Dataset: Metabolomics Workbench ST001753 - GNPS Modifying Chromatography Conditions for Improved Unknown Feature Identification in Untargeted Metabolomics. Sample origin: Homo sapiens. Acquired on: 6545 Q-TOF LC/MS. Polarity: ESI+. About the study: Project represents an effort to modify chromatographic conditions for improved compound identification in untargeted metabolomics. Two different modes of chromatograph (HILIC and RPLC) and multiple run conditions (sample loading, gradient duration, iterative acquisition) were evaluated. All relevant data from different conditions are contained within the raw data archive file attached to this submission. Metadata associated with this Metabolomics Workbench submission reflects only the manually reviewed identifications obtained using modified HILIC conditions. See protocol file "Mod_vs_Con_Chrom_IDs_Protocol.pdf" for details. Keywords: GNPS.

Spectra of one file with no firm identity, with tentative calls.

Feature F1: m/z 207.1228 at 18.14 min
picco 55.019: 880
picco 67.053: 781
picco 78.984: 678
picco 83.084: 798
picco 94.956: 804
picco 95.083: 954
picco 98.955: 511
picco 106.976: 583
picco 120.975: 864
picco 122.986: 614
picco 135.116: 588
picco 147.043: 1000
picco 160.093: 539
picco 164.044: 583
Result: No confident match or formula.

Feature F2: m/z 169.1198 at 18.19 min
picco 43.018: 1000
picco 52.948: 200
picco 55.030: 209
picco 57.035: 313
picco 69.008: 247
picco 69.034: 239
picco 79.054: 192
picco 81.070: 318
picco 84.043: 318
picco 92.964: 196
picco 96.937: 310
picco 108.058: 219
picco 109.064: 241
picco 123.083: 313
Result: Not annotated.

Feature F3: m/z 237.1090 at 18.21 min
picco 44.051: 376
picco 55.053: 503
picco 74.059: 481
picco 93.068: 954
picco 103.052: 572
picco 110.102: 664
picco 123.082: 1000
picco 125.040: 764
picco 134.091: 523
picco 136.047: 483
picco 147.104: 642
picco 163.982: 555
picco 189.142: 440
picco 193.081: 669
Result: Small ions: 74.059 C3H8NO+, 44.051 C2H6N+.
